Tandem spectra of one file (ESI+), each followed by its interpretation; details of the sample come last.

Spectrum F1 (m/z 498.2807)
- + (<15%): 326.267 [C19H36NO3+ (loss of C3H9O6P)] / 173.020 [C3H10O6P+] / 98.984 [H4O4P+] / 239.235 [C16H31O+] / 185.075 / 393.237
- ++ (15-50%): 184.072 [C5H15NO4P+] / 314.275 / 155.009 [C3H8O5P+]
- +++ (>50%): 313.272 [C19H37O3+ (loss of C3H8NO6P)]
-> Tentatively the lipid LPS 16:0 (C22H44NO9P, [M+H]+). tR 342 s.

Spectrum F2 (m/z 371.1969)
- + (<15%): 231.076 [C10H16O4P+ (loss of C9H16O)] / 147.114 / 229.060 [C10H14O4P+ (loss of C9H18O)] / 176.016 / 187.014 [C7H8O4P+ (loss of C12H24O)] / 241.055 / 193.025 [C6H10O5P+ (loss of C13H22)]
- ++ (15-50%): 315.135 [C15H24O5P+ (loss of C4H8)] / 259.071 [C11H16O5P+ (loss of C8H16)]
- +++ (>50%): 175.014 [C6H8O4P+ (loss of C13H24O)]
-> C19H32O5P+; most likely C19H31O5P as [M+H]+. No structure assigned. tR 351 s.
Ranked candidates for C19H31O5P [M+H]+: CC1(CO)COP(=O)(Oc2ccc(C(C)(C)C)cc2C(C)(C)C)OC1 (in silico): 0.15; not listed: 0.85

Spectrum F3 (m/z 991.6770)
- + (<15%): 497.076 / 479.332 / 599.438
- ++ (15-50%): 104.108 [C5H14NO+] / 991.673 [C48H101N2O14P2+ (precursor)] / 478.329 / 498.346
- +++ (>50%): 496.344 / 497.345 / 184.074 [C12H10NO+]
-> Ion formula probably C48H101N2O14P2+. A better scan would help confirm this. tR 354 s.

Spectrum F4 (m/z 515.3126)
- + (<15%): 460.250 / 478.328 / 184.072 / 162.946 / 240.098 / 515.312 [C26H47N2O6S+ (precursor)]
- ++ (15-50%): 104.107 [C5H14NO+] / 313.273 [C19H37O3+] / 146.981
- +++ (>50%): 459.247 [C22H39N2O6S+ (loss of C4H8)]
-> Ion formula probably C26H47N2O6S+. This ion alone may not settle the call. tR 355 s.

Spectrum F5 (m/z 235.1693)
- + (<15%): 219.136 [C14H19O2+ (loss of CH4)] / 123.044 [C7H7O2+ (loss of C8H16)] / 163.075 [C10H11O2+ (loss of C5H12)] / 107.049 / 95.049 / 135.079 / 177.088
- ++ (15-50%): 180.109
- +++ (>50%): 179.106 [C11H15O2+ from *c1cc(C=O)cc(C(C)(C)C)c1O] / 235.168 [C15H23O2+ (precursor)]
-> Likely 3,5-Ditert-butyl-4-hydroxybenzaldehyde, CC(C)(C)c1cc(C=O)cc(C(C)(C)C)c1O (C15H22O2, [M+H]+). tR 365 s.
Ranked candidates for C15H22O2 [M+H]+: 3,5-Ditert-butyl-4-hydroxybenzaldehyde, CC(C)(C)c1cc(C=O)cc(C(C)(C)C)c1O: 0.90; 3,5-Di-tert-butylsalicylaldehyde, CC(C)(C)c1cc(C=O)c(O)c(C(C)(C)C)c1: 0.05; not listed: 0.05

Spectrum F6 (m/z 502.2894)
- + (<15%): 460.257 / 93.069 [C7H9+] / 451.206
- ++ (15-50%): 459.251 / 444.257 / 104.106 [C5H14NO+] / 361.270 [C21H38NaO3+ (loss of C2H8NO4P)] / 184.071 / 339.286
- +++ (>50%): 443.252
-> Ion formula probably C23H46NNaO7P+. A better scan would help confirm this. tR 371 s.

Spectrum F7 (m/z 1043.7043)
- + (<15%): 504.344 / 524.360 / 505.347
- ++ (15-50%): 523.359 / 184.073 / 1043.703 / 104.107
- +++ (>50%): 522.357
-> Ion formula C52H105N2O14P2+; adduct and structure open. Much of the strong signal is not assigned to this ion. tR 371 s.

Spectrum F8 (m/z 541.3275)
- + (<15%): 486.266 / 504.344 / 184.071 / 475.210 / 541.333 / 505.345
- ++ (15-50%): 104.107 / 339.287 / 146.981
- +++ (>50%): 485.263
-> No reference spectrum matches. No confident formula. Mass differences fit C4H8 to 485.263. By mass alone: 104.107 C5H14NO+. tR 372 s.

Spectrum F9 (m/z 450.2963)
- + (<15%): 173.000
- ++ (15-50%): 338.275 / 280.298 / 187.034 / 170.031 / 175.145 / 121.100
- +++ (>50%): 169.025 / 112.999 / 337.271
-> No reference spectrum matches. No confident formula. tR 377 s.

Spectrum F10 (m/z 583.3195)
- + (<15%): 98.983 [H4O4P+] / 184.072 / 267.265 [C18H35O+] / 342.306 / 317.060 / 429.315 [C24H45O6+ (loss of C3H7O5P)] / 109.100 / 243.022
- ++ (15-50%): 341.301 [C21H41O3+]
- +++ (>50%): 155.008 [C3H8O5P+]
-> Probably LPI 18:0, C27H53O12P, as [M+H-H2O]+. tR 381 s.

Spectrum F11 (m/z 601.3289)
- + (<15%): 155.008 [C3H8O5P+] / 98.983 / 173.018 / 343.308 / 261.033 / 335.070 / 267.265
- ++ (15-50%): 342.305
- +++ (>50%): 341.302 [C21H41O3+]
-> Tentatively the lipid LPI 18:0 (C27H53O12P, [M+H]+). tR 381 s.

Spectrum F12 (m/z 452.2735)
- + (<15%): 452.272 [C21H43NO7P+ (precursor)] / 299.286 / 434.266 [C21H41NO6P+ (loss of H2O)] / 378.242 / 154.997 / 282.280 / 435.268
- ++ (15-50%): 298.284 / 281.277
- +++ (>50%): 280.274
-> Ion formula probably C21H43NO7P+. A better scan would help confirm this. tR 386 s.

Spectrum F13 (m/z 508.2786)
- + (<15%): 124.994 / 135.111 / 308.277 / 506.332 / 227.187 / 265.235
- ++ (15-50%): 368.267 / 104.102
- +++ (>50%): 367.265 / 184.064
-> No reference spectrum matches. No confident formula. By mass alone: 135.111 C5H15N2O2+. tR 392 s.

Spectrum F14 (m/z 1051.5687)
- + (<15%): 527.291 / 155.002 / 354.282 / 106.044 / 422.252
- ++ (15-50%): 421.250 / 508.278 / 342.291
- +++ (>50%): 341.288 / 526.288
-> Probably LPE 22:6, C27H44NO7P, as [2M+H]+. This ion alone may not settle the call. tR 392 s.

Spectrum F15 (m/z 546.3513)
- + (<15%): 342.306 / 104.107 [C5H14NO+] / 477.226
- ++ (15-50%): 184.072 / 546.350 [C26H54NNaO7P+ (precursor)] / 488.277 / 461.261 [C21H43NaO7P+ (loss of C5H11N)]
- +++ (>50%): 146.981 [C2H5NaO4P+] / 341.304 [C21H41O3+] / 487.279 [C23H45NaO7P+ (loss of C3H9N)]
-> Probably LPC 18:0, C26H54NO7P, as [M+Na]+. tR 399 s.

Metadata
Species: Homo sapiens
MS platform: maXis
Method: organic extract, maXis
Material: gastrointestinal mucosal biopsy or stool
Study: Human dataset
MassIVE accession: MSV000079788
